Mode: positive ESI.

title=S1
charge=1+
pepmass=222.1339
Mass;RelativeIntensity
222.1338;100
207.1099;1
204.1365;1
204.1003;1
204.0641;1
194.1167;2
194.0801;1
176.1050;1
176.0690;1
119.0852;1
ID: Ion formula probably C10H16N5O+. tR 287 s.

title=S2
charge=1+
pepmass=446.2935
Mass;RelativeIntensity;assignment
415.2529;5;C18H39O10+ (loss of CH5N)
235.1173;3;
221.1375;3;
207.1222;4;
177.1116;26;C8H17O4+
175.0960;7;C8H15O4+
163.0962;2;
147.0647;8;C6H11O4+
133.0855;100;C6H13O3+
131.0698;11;C6H11O3+
107.0698;9;C4H11O3+
103.0385;48;C4H7O3+
89.0592;77;C4H9O2+
87.0436;15;C4H7O2+
ID: Ion C19H44NO10+, likely [M+NH4]+ of C19H40O10; structure open. (p = 0.79). tR 288 s.
Chance of each structure for C19H40O10 [M+NH4]+: nonaethylene glycol monomethyl ether, COCCOCCOCCOCCOCCOCCOCCOCCOCCO 0.30; CC(O)COCCOCCOCCOCCOCCOCCOCCOCCO 0.03; something else 0.67

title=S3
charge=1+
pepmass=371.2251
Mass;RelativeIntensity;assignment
353.1758;2;
353.1443;7;
336.1501;2;
336.1142;3;
327.2007;3;
325.1507;4;
308.1205;2;
177.1116;15;C8H17O4+ (piece *CCOCCOCCOCCO)
147.0646;4;C6H11O4+
133.0855;82;C6H13O3+ (piece *CCOCCOCCO)
129.0542;3;
107.0699;10;C4H11O3+ (piece *OCCOCCO)
89.0593;100;C4H9O2+ (piece *CCOCCO)
87.0438;4;C4H7O2+
ID: [M+H]+ of C16H34O9, probably Octaethylene glycol, OCCOCCOCCOCCOCCOCCOCCOCCO. (p = 0.90). tR 292 s.
Chance of each structure for C16H34O9 [M+H]+: Octaethylene glycol, OCCOCCOCCOCCOCCOCCOCCOCCO 0.90; something else 0.10

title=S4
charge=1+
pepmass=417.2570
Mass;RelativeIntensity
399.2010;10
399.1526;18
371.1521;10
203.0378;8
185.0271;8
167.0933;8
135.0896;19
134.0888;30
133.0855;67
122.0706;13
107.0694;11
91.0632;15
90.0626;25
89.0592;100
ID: Candidate ion formulas, none certain: C20H37N2O7+ (37% of fragment height). Fragments with one fitting formula: 133.0855 C6H13O3+, 122.0706 C6H8N3+, 107.0694 C4H11O3+, 89.0592 C4H9O2+. Often a marker: 133.0855 (polyethylene glycol unit), 89.0592 (polyethylene glycol unit); isomers are possible. tR 294 s.

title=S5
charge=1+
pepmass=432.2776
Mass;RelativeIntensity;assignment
415.2523;5;C18H39O10+ (loss of NH3)
371.2271;2;
327.2005;2;
283.1732;2;
239.1482;2;
221.1382;4;
177.1116;26;C8H17O4+ (piece *CCOCCOCCOCCO)
151.0957;2;
133.0854;100;C6H13O3+ (piece *CCOCCOCCO)
131.0699;3;
130.0856;2;
107.0698;9;C4H11O3+ (piece *OCCOCCO)
89.0592;85;C4H9O2+ (piece *CCOCCO)
87.0436;4;C4H7O2+
ID: [M+NH4]+ of C18H38O10, probably Nonaethylene glycol, OCCOCCOCCOCCOCCOCCOCCOCCOCCO. (p = 0.88). tR 296 s.
Chance of each structure for C18H38O10 [M+NH4]+: Nonaethylene glycol, OCCOCCOCCOCCOCCOCCOCCOCCOCCO 0.88; something else 0.12

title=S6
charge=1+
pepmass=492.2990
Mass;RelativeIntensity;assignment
219.1222;4;
201.1113;3;
177.1117;7;C8H17O4+
175.0957;7;C8H15O4+
157.0856;7;C8H13O3+
133.0856;29;C6H13O3+
131.0699;23;C6H11O3+
117.0906;5;C6H13O2+
113.0593;22;C6H9O2+
95.0488;4;
89.0592;28;C4H9O2+
87.0436;100;C4H7O2+
73.0644;2;
73.0280;3;
ID: Tentatively OCCOCCOCCOCCOCCOOCCOCCOCCOCCOCCO or a related isomer (C20H42O12, [M+NH4]+). Likely class: Organooxygen compounds. (p = 0.52). tR 302 s.
Chance of each structure for C20H42O12 [M+NH4]+: OCCOCCOCCOCCOCCOOCCOCCOCCOCCOCCO 0.20; something else 0.80

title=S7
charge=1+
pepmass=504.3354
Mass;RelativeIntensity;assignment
459.2768;3;
283.1745;2;
239.1490;2;
221.1373;3;
177.1117;26;C8H17O4+
175.0959;1;
151.0963;2;
133.0856;100;C6H13O3+
131.0699;4;
130.0855;2;
117.0906;1;
107.0698;7;C4H11O3+
89.0593;85;C4H9O2+
87.0437;5;C4H7O2+
ID: [M+NH4]+ of C22H46O11; best candidate, uncertain: CCOCCOCCOCCOCCOCCOCCOCCOCCOCCOCCO. Likely class: Organooxygen compounds. (p = 0.64). tR 311 s.
Chance of each structure for C22H46O11 [M+NH4]+: CCOCCOCCOCCOCCOCCOCCOCCOCCOCCOCCO 0.64; OCCOCCOCCOCCOCCCCOCCOCCOCCOCCOCCO 0.03; something else 0.33

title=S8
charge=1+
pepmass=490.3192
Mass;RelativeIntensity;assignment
459.2779;3;
221.1386;3;
177.1116;28;C8H17O4+
175.0955;3;
151.0962;4;
147.0644;2;
133.0855;100;C6H13O3+
131.0700;6;C6H11O3+
130.0865;2;
117.0910;2;
107.0698;9;C4H11O3+
103.0385;15;C4H7O3+
89.0592;81;C4H9O2+
87.0436;11;C4H7O2+
ID: [M+NH4]+ of C21H44O11; best candidate, uncertain: COCCOCCOCCOCCOCCOCCOCCOCCOCCOCCO. (p = 0.52). tR 317 s.
Chance of each structure for C21H44O11 [M+NH4]+: COCCOCCOCCOCCOCCOCCOCCOCCOCCOCCO 0.52; something else 0.48

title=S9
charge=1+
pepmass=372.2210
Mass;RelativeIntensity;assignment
372.2202;6;C15H34NO9+ precursor
355.1961;3;
337.1272;3;
309.1323;2;
291.1220;2;
177.1117;6;C8H17O4+ (piece *CCOCCOCCOCCO)
161.0805;11;C7H13O4+
133.0855;29;C6H13O3+ (piece *CCOCCOCCO)
117.0542;100;C5H9O3+
107.0698;3;
103.0385;4;
89.0593;24;C4H9O2+ (piece *CCOCCO)
87.0436;2;
59.0488;3;
ID: [M+NH4]+ of C15H30O9, probably COC(=O)COCCOCCOCCOCCOCCOCCO. Likely class: Carboxylic acids and derivatives. (p = 0.73). tR 319 s.
Chance of each structure for C15H30O9 [M+NH4]+: COC(=O)COCCOCCOCCOCCOCCOCCO 0.73; O=C(O)CCOCCOCCOCCOCCOCCOCCO 0.05; something else 0.22

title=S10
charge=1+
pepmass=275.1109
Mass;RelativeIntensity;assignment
257.1268;11;
242.1049;2;
232.1324;2;
230.1171;6;
229.1184;4;
229.0966;2;
228.0880;2;
215.1053;3;
204.1376;2;
201.0899;2;
187.1109;2;
159.0648;100;C7H11O4+ (loss of C5H8O3)
117.0543;10;C5H9O3+ (loss of C7H10O4)
57.0332;6;C3H5O+
ID: Ion formula probably C12H19O7+. (p = 0.57). tR 321 s.
Chance of each structure for C12H18O7 [M+H]+: 2,3-diacetyloxypropyl 4-oxopentanoate, CC(=O)CCC(=O)OCC(COC(C)=O)OC(C)=O 0.09; CC(=O)CCC(=O)OC(COC(C)=O)COC(C)=O (in silico) 0.08; something else 0.83

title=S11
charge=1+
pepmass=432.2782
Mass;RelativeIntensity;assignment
432.2779;3;C18H42NO10+ precursor
415.2532;4;C18H39O10+ (loss of NH3)
379.1394;3;
371.2257;2;
221.1373;3;
177.1116;25;C8H17O4+ (piece *CCOCCOCCOCCO)
167.0923;5;
151.0964;2;
133.0854;100;C6H13O3+ (piece *CCOCCOCCO)
131.0698;4;
117.0542;8;C5H9O3+
107.0698;7;C4H11O3+ (piece *OCCOCCO)
89.0592;85;C4H9O2+ (piece *CCOCCO)
87.0435;8;C4H7O2+
ID: [M+NH4]+ of C18H38O10, probably Nonaethylene glycol, OCCOCCOCCOCCOCCOCCOCCOCCOCCO. (p = 0.87). tR 322 s.
Chance of each structure for C18H38O10 [M+NH4]+: Nonaethylene glycol, OCCOCCOCCOCCOCCOCCOCCOCCOCCO 0.87; something else 0.13

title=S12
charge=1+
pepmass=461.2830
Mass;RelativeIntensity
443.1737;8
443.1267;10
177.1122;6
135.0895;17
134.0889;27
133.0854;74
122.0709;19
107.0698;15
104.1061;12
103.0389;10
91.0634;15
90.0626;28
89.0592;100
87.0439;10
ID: Candidate ion formulas, none certain: C22H41N2O8+ (46% of fragment height). Fragments with one fitting formula: 133.0854 C6H13O3+, 122.0709 C6H8N3+, 107.0698 C4H11O3+, 103.0389 C4H7O3+, 89.0592 C4H9O2+, 87.0439 C4H7O2+. Often a marker: 133.0854 (polyethylene glycol unit), 89.0592 (polyethylene glycol unit); isomers are possible. tR 323 s.

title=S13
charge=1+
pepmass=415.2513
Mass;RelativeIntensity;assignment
397.1767;4;
397.1284;4;
281.1052;4;
193.0488;5;C10H9O4+
177.1117;13;C8H17O4+ (piece *CCOCCOCCOCCO)
133.0856;81;C6H13O3+ (piece *CCOCCOCCO)
124.0867;16;
123.0789;18;
122.0709;6;
117.0543;4;C5H9O3+
110.0710;8;
107.0699;10;C4H11O3+ (piece *OCCOCCO)
89.0593;100;C4H9O2+ (piece *CCOCCO)
87.0437;8;C4H7O2+
ID: [M+H]+ of C18H38O10, probably Nonaethylene glycol, OCCOCCOCCOCCOCCOCCOCCOCCOCCO. Likely class: Organooxygen compounds. (p = 0.88). tR 325 s.
Chance of each structure for C18H38O10 [M+H]+: Nonaethylene glycol, OCCOCCOCCOCCOCCOCCOCCOCCOCCO 0.88; something else 0.12

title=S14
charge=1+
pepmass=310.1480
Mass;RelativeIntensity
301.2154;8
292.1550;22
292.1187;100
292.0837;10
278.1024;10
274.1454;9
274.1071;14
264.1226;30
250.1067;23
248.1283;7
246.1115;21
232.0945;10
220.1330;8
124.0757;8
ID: Composition C12H24NO8+; not identified further. A better scan would help confirm this. tR 327 s.

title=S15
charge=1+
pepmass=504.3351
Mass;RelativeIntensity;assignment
459.2794;4;
283.1753;2;
239.1491;3;
221.1376;4;
177.1117;26;C8H17O4+
151.0963;2;
134.0888;2;
133.0856;100;C6H13O3+
131.0700;6;C6H11O3+
130.0861;2;
107.0699;9;C4H11O3+
103.0385;12;C4H7O3+
89.0593;85;C4H9O2+
87.0436;7;C4H7O2+
ID: [M+NH4]+ of C22H46O11; best candidate, uncertain: CCOCCOCCOCCOCCOCCOCCOCCOCCOCCOCCO. (p = 0.63). tR 336 s.
Chance of each structure for C22H46O11 [M+NH4]+: CCOCCOCCOCCOCCOCCOCCOCCOCCOCCOCCO 0.63; OCCOCCOCCOCCOCCCCOCCOCCOCCOCCOCCO 0.03; something else 0.34

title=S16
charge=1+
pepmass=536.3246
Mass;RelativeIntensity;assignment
219.1208;2;
201.1116;3;
177.1115;8;C8H17O4+
175.0957;4;C8H15O4+
157.0853;6;C8H13O3+
133.0854;32;C6H13O3+
131.0698;19;C6H11O3+
117.0906;4;
113.0592;24;C6H9O2+
107.0698;3;
95.0486;4;C6H7O+
89.0592;29;C4H9O2+
87.0436;100;C4H7O2+
73.0279;3;
ID: Ion C22H50NO13+, likely [M+NH4]+ of C22H46O13; structure open. (p = 0.84). tR 336 s.

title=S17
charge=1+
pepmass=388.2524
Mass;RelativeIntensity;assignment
388.2506;8;C16H38NO9+ precursor
324.2003;3;
219.1219;12;
201.1115;4;
177.1119;3;
175.0960;12;C8H15O4+
157.0856;4;
133.0855;8;C6H13O3+
131.0699;45;C6H11O3+
117.0905;4;
113.0592;10;C6H9O2+
95.0487;3;
89.0592;10;C4H9O2+
87.0436;100;C4H7O2+
ID: [M+NH4]+ of C16H34O9; best candidate, uncertain: Octaethylene glycol, OCCOCCOCCOCCOCCOCCOCCOCCO. Likely class: Organooxygen compounds. (p = 0.66). tR 339 s.
Chance of each structure for C16H34O9 [M+NH4]+: Octaethylene glycol, OCCOCCOCCOCCOCCOCCOCCOCCO 0.66; something else 0.34

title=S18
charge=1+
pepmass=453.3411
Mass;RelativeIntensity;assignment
453.3425;99;C24H45N4O4+ precursor
436.3350;5;
435.3320;100;C24H43N4O3+ (loss of H2O)
340.2584;8;C18H34N3O3+ (loss of C6H11NO)
339.2748;3;
323.2547;1;
322.2482;34;C18H32N3O2+ (loss of C6H13NO2)
321.2644;2;
228.1589;6;C12H22NO3+
227.1751;3;
226.1908;4;
209.1644;10;C12H21N2O+
114.0910;3;
ID: [M+H]+ of C24H44N4O4; best candidate, uncertain: O=C1CCCCCNC(=O)CCCCCNC(=O)CCCCCNC(=O)CCCCCN1. (p = 0.65). tR 347 s.
Chance of each structure for C24H44N4O4 [M+H]+: O=C1CCCCCNC(=O)CCCCCNC(=O)CCCCCNC(=O)CCCCCN1 0.65; something else 0.35

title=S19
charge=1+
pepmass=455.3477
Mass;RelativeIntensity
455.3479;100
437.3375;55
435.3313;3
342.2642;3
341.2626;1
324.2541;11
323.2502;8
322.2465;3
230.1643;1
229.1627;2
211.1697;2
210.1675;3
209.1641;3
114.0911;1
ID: Ion formula probably C24H45N4O4+. What was isolated is the M+2 isotope of that ion. tR 351 s.

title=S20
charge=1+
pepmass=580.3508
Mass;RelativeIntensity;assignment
201.1119;3;
177.1117;8;C8H17O4+
175.0958;4;C8H15O4+
157.0856;6;C8H13O3+
133.0855;37;C6H13O3+
131.0699;20;C6H11O3+
117.0905;4;C6H13O2+
113.0593;28;C6H9O2+
107.0699;4;C4H11O3+
95.0488;4;
89.0593;38;C4H9O2+
87.0436;100;C4H7O2+
73.0644;3;
73.0280;4;C3H5O2+
ID: Ion formula probably C24H54NO14+. (p = 0.66). tR 355 s.
Chance of each structure for C24H50O14 [M+NH4]+: OCCOCCOCCOCCOCCOCCOCCOCCOCCOCCOCCOCCOO 0.20; OCCOCCOCCOCCOCCOCCOOCCOCCOCCOCCOCCOCCO 0.04; something else 0.76

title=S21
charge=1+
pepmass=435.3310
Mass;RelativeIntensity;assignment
435.3322;100;C24H43N4O3+ precursor
340.2787;3;
339.2749;9;C18H35N4O2+ (loss of C6H8O)
323.2520;21;
322.2482;67;C18H32N3O2+ (loss of C6H11NO)
321.2645;5;C18H33N4O+ (loss of C6H10O2)
227.1943;3;
226.1911;17;C12H24N3O+
210.1678;5;
210.1486;3;C12H20NO2+
209.1646;27;C12H21N2O+
208.1806;4;C12H22N3+
115.0943;2;
114.0910;24;C6H12NO+
ID: Ion formula probably C24H43N4O3+. (p = 0.57). tR 358 s.

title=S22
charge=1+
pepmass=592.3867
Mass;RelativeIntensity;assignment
592.3832;2;C26H58NO13+ precursor
239.1492;1;
221.1381;2;
177.1117;23;C8H17O4+
175.0958;3;
151.0957;2;
133.0856;100;C6H13O3+
131.0699;6;C6H11O3+
130.0862;1;
117.0905;2;
107.0699;10;C4H11O3+
89.0593;99;C4H9O2+
87.0438;11;C4H7O2+
73.0646;1;
ID: Ion C26H58NO13+, likely [M+NH4]+ of C26H54O13; structure open. (p = 0.77). tR 365 s.
Chance of each structure for C26H54O13 [M+NH4]+: CCOCCOCCOCCOCCOCCOCCOCCOCCOCCOCCOCCOCCO 0.43; OCCOCCOCCOCCOCCOCCCCOCCOCCOCCOCCOCCOCCO 0.05; something else 0.52

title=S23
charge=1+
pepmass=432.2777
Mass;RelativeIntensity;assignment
368.2254;2;
219.1219;3;
177.1116;4;C8H17O4+ (piece *CCOCCOCCOCCO)
175.0961;12;C8H15O4+
157.0856;6;C8H13O3+
133.0855;19;C6H13O3+ (piece *CCOCCOCCO)
131.0699;26;C6H11O3+
117.0906;3;
113.0593;13;C6H9O2+
95.0486;4;
89.0592;16;C4H9O2+ (piece *CCOCCO)
87.0436;100;C4H7O2+
73.0644;3;
73.0281;3;
ID: [M+NH4]+ of C18H38O10, probably Nonaethylene glycol, OCCOCCOCCOCCOCCOCCOCCOCCOCCO. Likely class: Organooxygen compounds. (p = 0.79). tR 370 s.
Chance of each structure for C18H38O10 [M+NH4]+: Nonaethylene glycol, OCCOCCOCCOCCOCCOCCOCCOCCOCCO 0.79; something else 0.21

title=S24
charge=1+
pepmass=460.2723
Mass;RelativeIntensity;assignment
460.2720;3;C19H42NO11+ precursor
205.1061;3;
177.1115;14;C8H17O4+ (piece *CCOCCOCCOCCO)
175.0959;3;
161.0805;13;C7H13O4+
133.0855;52;C6H13O3+ (piece *CCOCCOCCO)
131.0699;5;C6H11O3+
117.0542;100;C5H9O3+
107.0697;4;C4H11O3+
103.0384;2;
89.0593;46;C4H9O2+ (piece *CCOCCO)
87.0436;11;C4H7O2+
73.0280;18;C3H5O2+
59.0488;3;
ID: [M+NH4]+ of C19H38O11, probably COC(=O)COCCOCCOCCOCCOCCOCCOCCOCCO. (p = 0.73). tR 372 s.
Chance of each structure for C19H38O11 [M+NH4]+: COC(=O)COCCOCCOCCOCCOCCOCCOCCOCCO 0.73; O=C(O)CCOCCOCCOCCOCCOCCOCCOCCOCCO 0.05; something else 0.22

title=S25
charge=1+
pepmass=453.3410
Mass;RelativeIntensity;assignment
453.3418;98;C24H45N4O4+ precursor
435.3314;100;C24H43N4O3+ (loss of H2O)
340.2580;9;C18H34N3O3+ (loss of C6H11NO)
339.2751;3;
322.2478;33;C18H32N3O2+ (loss of C6H13NO2)
321.2629;2;
228.1586;6;C12H22NO3+
227.1745;3;
226.1904;3;
218.9561;4;
209.1641;10;C12H21N2O+
127.0388;1;
114.0909;3;
ID: [M+H]+ of C24H44N4O4; best candidate, uncertain: O=C1CCCCCNC(=O)CCCCCNC(=O)CCCCCNC(=O)CCCCCN1. (p = 0.64). tR 373 s.
Chance of each structure for C24H44N4O4 [M+H]+: O=C1CCCCCNC(=O)CCCCCNC(=O)CCCCCNC(=O)CCCCCN1 0.64; something else 0.36

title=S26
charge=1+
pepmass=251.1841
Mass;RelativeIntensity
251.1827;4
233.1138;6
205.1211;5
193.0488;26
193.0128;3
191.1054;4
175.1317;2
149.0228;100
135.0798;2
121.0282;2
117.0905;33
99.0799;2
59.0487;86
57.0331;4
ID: Ion C12H27O5+, likely [M+H]+ of C12H26O5; structure open. tR 377 s.

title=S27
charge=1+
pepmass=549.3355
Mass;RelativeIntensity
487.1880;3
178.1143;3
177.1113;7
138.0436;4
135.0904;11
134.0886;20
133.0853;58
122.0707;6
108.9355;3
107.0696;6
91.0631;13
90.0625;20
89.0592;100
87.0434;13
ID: [M+H]+ of C24H50O13; best candidate, uncertain: dodecaethylene glycol, OCCOCCOCCOCCOCCOCCOCCOCCOCCOCCOCCOCCO. What was isolated is the M+2 isotope of that ion. (p = 0.56). tR 379 s.

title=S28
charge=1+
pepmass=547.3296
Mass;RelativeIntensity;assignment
177.1115;12;C8H17O4+ (piece *CCOCCOCCOCCO)
175.0959;1;
151.0961;2;
133.0854;76;C6H13O3+ (piece *CCOCCOCCO)
131.0698;4;
130.0858;3;
117.0907;1;
107.0698;10;C4H11O3+ (piece *OCCOCCO)
89.0592;100;C4H9O2+ (piece *CCOCCO)
87.0436;11;C4H7O2+
73.0641;1;
ID: [M+H]+ of C24H50O13, probably dodecaethylene glycol, OCCOCCOCCOCCOCCOCCOCCOCCOCCOCCOCCOCCO. Likely class: Organooxygen compounds. (p = 0.84). tR 386 s.
Chance of each structure for C24H50O13 [M+H]+: dodecaethylene glycol, OCCOCCOCCOCCOCCOCCOCCOCCOCCOCCOCCOCCO 0.84; something else 0.16

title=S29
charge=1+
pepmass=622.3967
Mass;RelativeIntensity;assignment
221.1366;2;
177.1115;20;C8H17O4+
175.0958;4;C8H15O4+
151.0958;3;
147.0650;5;C6H11O4+
133.0854;99;C6H13O3+
131.0699;7;C6H11O3+
130.0852;3;
117.0905;3;
107.0697;10;C4H11O3+
103.0384;30;C4H7O3+
89.0592;100;C4H9O2+
87.0436;16;C4H7O2+
73.0644;2;
ID: Ion C27H60NO14+, likely [M+NH4]+ of C27H56O14; structure open. (p = 0.84). tR 393 s.
Chance of each structure for C27H56O14 [M+NH4]+: COCCOCCOCCOCCOCCOCCOCCOCCOCCOCCOCCOCCOCCO 0.24; OCCOCCOCCOCCOCCOCCOCCCOCCOCCOCCOCCOCCOCCO (in silico) 0.04; CC(COCCOCCOCCOCCOCCOCCO)OCCOCCOCCOCCOCCOCCO (in silico) 0.03; CC(O)COCCOCCOCCOCCOCCOCCOCCOCCOCCOCCOCCOCCO (in silico) 0.03; something else 0.66

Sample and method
Source given for the study: environmental samples
Acquired on: LTQ Orbitrap Elite
Preparation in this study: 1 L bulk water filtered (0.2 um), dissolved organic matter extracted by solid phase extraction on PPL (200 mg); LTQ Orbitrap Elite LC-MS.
Study design: Bulk seawater dissolved organic matter from a diatom bloom time series (SeaScape2019 Bloom 1+2) was profiled by non-targeted metabolomics. Samples were collected on successive days, with blanks and QC runs.
Material: bulk seawater dissolved organic matter
Extract: solid phase extraction, PPL 200 mg
Study: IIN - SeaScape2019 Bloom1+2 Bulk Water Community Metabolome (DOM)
